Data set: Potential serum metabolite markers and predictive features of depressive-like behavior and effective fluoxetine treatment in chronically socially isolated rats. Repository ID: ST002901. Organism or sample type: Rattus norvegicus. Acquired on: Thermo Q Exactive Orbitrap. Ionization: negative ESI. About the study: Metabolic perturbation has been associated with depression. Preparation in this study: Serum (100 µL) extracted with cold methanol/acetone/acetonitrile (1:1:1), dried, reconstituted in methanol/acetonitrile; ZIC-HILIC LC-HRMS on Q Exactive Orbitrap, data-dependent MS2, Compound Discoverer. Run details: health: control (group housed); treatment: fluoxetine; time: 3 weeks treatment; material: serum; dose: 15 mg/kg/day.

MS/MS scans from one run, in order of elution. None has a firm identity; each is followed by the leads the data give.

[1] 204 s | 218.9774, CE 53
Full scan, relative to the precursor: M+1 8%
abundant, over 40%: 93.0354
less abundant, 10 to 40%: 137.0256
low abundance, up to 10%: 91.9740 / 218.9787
Ion formula probably C7H5O6S-. The selected precursor is its M+2 isotope peak.

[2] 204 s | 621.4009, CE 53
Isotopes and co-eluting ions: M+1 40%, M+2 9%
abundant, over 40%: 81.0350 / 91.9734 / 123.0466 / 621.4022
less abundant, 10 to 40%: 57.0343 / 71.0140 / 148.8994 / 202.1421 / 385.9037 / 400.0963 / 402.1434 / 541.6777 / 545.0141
Formula: undetermined. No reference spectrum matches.

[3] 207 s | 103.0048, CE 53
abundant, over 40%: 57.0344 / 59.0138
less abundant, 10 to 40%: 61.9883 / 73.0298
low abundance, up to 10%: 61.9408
Formula: undetermined. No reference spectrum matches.

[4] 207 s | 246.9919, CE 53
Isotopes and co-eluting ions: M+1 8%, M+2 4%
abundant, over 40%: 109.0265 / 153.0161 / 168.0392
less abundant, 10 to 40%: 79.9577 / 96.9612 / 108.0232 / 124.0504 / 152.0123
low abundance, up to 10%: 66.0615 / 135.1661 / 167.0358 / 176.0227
Likely formula C8H8O7S ([M-H]-, ion C8H7O7S-). Much of the strong signal is not assigned to this ion.

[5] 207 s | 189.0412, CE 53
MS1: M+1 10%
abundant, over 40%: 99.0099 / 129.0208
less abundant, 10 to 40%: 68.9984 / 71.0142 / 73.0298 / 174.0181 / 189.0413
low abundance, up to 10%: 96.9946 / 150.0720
Neutral losses: C2H4O2 to 129.0208. Formula: undetermined. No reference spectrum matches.

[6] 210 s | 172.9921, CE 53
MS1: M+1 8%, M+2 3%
abundant, over 40%: 79.9577 / 93.0355 [C6H5O- (SO3 lost)]
less abundant, 10 to 40%: 154.9485 / 172.9921 [C6H5O4S- precursor]
Likely formula C6H6O4S ([M-H]-, ion C6H5O4S-).
Ranked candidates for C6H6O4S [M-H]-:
O-phenolsulfonic acid, O=S(=O)(O)c1ccccc1O: 0.20
Phenylsulfate, O=S(=O)(O)Oc1ccccc1: 0.18
Phenolsulfonic acid, O=S(=O)(O)c1ccc(O)cc1: 0.09
m-Phenolsulfonic acid, O=S(=O)(O)c1cccc(O)c1: 0.09
4-oxocyclohexa-1,5-diene-1-sulfonic acid, O=C1C=CC(S(=O)(=O)O)=CC1: 0.08
something else: 0.36

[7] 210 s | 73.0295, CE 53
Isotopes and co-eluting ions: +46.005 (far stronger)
abundant, over 40%: 73.0297 [C3H5O2- precursor]
less abundant, 10 to 40%: 55.0187 [C3H3O- (H2O lost)]
low abundance, up to 10%: 54.3595 / 57.9772 / 71.1790
Likely formula C3H6O2 ([M-H]-, ion C3H5O2-). A better scan would help confirm this.
Ranked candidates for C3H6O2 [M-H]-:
propionate, CCC(=O)O: 0.33
Hydroxyacetone, CC(=O)CO: 0.09
Lactaldehyde, CC(O)C=O: 0.06
something else: 0.52

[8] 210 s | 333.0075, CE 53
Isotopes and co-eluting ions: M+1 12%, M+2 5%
abundant, over 40%: 117.0361 / 253.0513 [C15H9O4- (SO3 lost)] / 333.0074 [C15H9O7S- precursor]
less abundant, 10 to 40%: 79.9580 / 91.0198
low abundance, up to 10%: 90.9228 / 211.0406 [C13H7O3-] / 223.0406
Likely formula C15H10O7S ([M-H]-, ion C15H9O7S-).
Ranked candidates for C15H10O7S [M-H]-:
Daidzein 4'-sulfate, O=c1c(-c2ccc(OS(=O)(=O)O)cc2)coc2cc(O)ccc12: 0.07
O=c1cc(-c2cccc(OS(=O)(=O)O)c2)oc2cc(O)ccc12: 0.06
O=c1cc(-c2ccc(O)cc2)oc2ccc(OS(=O)(=O)O)cc12 (in silico): 0.03
O=c1cc(-c2ccc(O)cc2)oc2cc(OS(=O)(=O)O)ccc12 (in silico): 0.03
something else: 0.81

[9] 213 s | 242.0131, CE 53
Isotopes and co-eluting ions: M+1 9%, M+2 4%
abundant, over 40%: 162.0573 [C9H8NO2- (SO3 lost)]
less abundant, 10 to 40%: 79.9578 / 134.0262 / 161.0494 [C9H7NO2-•] / 242.0134 [C9H8NO5S- precursor]
low abundance, up to 10%: 78.0353 [C5H4N-] / 106.0311 [C6H4NO-] / 120.0470
Likely formula C9H9NO5S ([M-H]-, ion C9H8NO5S-). Likely class: Organic sulfuric acids and derivatives.
Ranked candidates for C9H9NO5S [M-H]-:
C=CC(=O)Nc1ccc(OS(=O)(=O)O)cc1 (in silico): 0.15
O=C1CCc2cc(OS(=O)(=O)O)ccc2N1 (in silico): 0.05
something else: 0.80

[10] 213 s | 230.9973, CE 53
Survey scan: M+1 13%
abundant, over 40%: 151.0413 [C8H7O3- (SO3 lost)]
less abundant, 10 to 40%: 95.0146 [C5H3O2-] / 108.0228 [C6H4O2-•] / 136.0176 [C7H4O3-•] / 230.9971 [C8H7O6S- precursor]
low abundance, up to 10%: 54.0597 / 154.1454 / 198.0910
Ion formula probably C8H7O6S-.
Ranked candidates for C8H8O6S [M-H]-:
methyl-4-hydroxybenzoate O-sulfate, COC(=O)c1ccc(OS(=O)(=O)O)cc1: 0.21
Vanillin-4-sulfate, COc1cc(C=O)ccc1OS(=O)(=O)O: 0.04
something else: 0.75

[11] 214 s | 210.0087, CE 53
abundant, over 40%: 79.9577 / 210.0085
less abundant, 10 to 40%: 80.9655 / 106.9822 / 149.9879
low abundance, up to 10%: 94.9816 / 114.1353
Reads as inorganic or metal-containing ion.

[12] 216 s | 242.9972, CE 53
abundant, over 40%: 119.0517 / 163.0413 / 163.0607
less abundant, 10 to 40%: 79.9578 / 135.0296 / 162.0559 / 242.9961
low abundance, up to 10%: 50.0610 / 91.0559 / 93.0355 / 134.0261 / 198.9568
Likely formula C9H8O6S ([M-H]-, ion C9H7O6S-).

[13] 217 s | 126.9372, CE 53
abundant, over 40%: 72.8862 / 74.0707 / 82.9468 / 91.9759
Reads as inorganic or metal-containing ion. The spectrum may be mixed.

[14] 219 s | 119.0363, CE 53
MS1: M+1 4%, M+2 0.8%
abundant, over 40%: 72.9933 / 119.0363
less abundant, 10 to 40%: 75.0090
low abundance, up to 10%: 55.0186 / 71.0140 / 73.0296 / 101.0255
Neutral losses: H2O to 101.0255. Formula: undetermined. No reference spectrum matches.

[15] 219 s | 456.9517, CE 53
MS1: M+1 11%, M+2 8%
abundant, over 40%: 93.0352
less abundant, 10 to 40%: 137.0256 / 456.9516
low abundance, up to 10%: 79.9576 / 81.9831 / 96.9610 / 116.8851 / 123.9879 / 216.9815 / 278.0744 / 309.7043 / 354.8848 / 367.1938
Candidate ion formulas, none certain: C10H10N4O11PS2- 0.11. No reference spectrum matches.

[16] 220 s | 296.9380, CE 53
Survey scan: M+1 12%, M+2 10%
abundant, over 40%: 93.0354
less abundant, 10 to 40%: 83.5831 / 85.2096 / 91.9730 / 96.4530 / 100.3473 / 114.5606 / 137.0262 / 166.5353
Likely formula C7H6O9S2 ([M-H]-, ion C7H5O9S2-). Much of the strong signal is not assigned to this ion.

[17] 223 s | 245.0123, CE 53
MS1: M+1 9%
abundant, over 40%: 79.9578 / 119.9218 / 150.0331 [C8H6O3-•] / 245.0135 [C9H9O6S- precursor]
Ion formula probably C9H9O6S-.
Ranked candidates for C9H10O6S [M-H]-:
5-acetyl-4-hydroxy-2-methoxybenzenesulfonic acid, COc1cc(O)c(C(C)=O)cc1S(=O)(=O)O: 0.13
something else: 0.87

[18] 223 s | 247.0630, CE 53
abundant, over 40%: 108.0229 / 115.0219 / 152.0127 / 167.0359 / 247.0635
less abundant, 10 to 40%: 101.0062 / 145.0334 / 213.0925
Neutral losses: C5H8O4 to 115.0219. Formula: undetermined. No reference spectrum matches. The spectrum may be mixed.

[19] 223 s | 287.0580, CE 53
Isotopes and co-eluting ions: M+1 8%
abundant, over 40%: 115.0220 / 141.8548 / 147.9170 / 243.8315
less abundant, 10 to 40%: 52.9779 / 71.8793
Reads as inorganic or metal-containing ion.

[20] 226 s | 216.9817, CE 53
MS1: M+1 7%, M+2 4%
abundant, over 40%: 93.0355 [C6H5O-]
less abundant, 10 to 40%: 137.0257 [C7H5O3- (SO3 lost)]
low abundance, up to 10%: 96.9611 [HO4S-] / 216.9818 [C7H5O6S- precursor]
Ion formula probably C7H5O6S-. Likely class: Organic sulfuric acids and derivatives.
Ranked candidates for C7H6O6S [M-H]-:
4-Hydroxybenzoic acid sulfate, O=C(O)c1ccc(OS(=O)(=O)O)cc1: 0.11
3-Hydroxybenzoic acid sulfate, O=C(O)c1cccc(OS(=O)(=O)O)c1: 0.10
something else: 0.79

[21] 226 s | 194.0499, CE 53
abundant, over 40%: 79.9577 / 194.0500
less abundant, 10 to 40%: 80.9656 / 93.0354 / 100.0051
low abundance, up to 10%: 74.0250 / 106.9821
Formula: undetermined. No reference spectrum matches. The spectrum may be mixed.

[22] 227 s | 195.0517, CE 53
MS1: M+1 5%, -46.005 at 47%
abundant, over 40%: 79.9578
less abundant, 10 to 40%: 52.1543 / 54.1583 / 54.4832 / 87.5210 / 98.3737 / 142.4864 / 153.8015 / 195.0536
Ion formula probably C6H12NO4S-. The selected precursor is its M+1 isotope peak.
